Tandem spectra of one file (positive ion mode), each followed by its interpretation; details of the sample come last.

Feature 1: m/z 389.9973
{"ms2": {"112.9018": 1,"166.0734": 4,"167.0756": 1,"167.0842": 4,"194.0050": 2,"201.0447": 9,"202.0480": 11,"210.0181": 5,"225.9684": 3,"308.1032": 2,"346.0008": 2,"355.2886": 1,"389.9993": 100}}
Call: Ion formula probably C14H13KN3O4S2+. This ion alone may not settle the call. RT 0.4 min.

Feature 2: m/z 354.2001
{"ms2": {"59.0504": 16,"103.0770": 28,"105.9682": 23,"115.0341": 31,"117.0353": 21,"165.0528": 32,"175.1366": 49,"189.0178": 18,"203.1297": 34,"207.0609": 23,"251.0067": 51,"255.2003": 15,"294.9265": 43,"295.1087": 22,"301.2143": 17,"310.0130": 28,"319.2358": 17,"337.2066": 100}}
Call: Low-mass fragments fit 59.0504 C3H7O+. Formula: undetermined. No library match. RT 0.5 min.

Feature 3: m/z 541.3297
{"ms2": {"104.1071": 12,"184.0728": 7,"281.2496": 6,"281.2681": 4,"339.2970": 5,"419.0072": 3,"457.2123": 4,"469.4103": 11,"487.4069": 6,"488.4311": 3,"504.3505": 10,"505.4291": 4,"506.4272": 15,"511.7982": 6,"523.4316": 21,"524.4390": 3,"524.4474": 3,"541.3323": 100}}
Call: Low-mass fragments fit 104.1071 C5H14NO+. Often a marker: 104.1071 (choline); isomers are possible. Formula: undetermined. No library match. RT 1.8 min.

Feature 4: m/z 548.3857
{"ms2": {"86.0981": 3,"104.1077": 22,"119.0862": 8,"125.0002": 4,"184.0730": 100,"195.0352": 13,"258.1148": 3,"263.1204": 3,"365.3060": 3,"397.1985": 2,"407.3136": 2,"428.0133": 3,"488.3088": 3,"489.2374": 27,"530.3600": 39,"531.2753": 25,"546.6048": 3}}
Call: Low-mass fragments fit 119.0862 C9H11+, 104.1077 C5H14NO+. Often a marker: 104.1077 (choline); isomers are possible. Formula: undetermined. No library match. RT 2.0 min.

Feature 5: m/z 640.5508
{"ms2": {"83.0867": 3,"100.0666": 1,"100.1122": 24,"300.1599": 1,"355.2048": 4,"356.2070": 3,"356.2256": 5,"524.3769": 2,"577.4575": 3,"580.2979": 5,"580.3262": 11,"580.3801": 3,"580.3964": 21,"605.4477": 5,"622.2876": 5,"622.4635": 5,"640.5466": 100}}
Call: Low-mass fragments fit 100.1122 C6H14N+, 83.0867 C6H11+. Formula: undetermined. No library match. RT 2.0 min.

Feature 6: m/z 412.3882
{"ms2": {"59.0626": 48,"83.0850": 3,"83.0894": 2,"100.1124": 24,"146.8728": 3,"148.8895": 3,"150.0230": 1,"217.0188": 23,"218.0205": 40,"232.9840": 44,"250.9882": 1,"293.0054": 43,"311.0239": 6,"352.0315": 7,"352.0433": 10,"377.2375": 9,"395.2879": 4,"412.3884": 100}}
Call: Low-mass fragments fit 100.1124 C6H14N+, 83.0850 C6H11+. Formula: undetermined. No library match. RT 2.1 min.

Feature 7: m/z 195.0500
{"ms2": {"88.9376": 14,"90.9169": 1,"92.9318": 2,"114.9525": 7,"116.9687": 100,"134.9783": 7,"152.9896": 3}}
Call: Reads as inorganic or metal-containing ion. RT 2.3 min.

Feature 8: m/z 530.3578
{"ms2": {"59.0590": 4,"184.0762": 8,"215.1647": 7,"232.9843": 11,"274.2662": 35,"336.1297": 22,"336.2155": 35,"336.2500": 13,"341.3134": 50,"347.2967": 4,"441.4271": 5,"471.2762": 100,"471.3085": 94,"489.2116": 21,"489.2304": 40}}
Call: Ion formula probably C28H53NO6P+. RT 2.3 min.

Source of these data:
Organism or sample type: Homo sapiens
Material: fasted plasma
Method: positive mode QTOF
Clinical group: healthy control
Dataset: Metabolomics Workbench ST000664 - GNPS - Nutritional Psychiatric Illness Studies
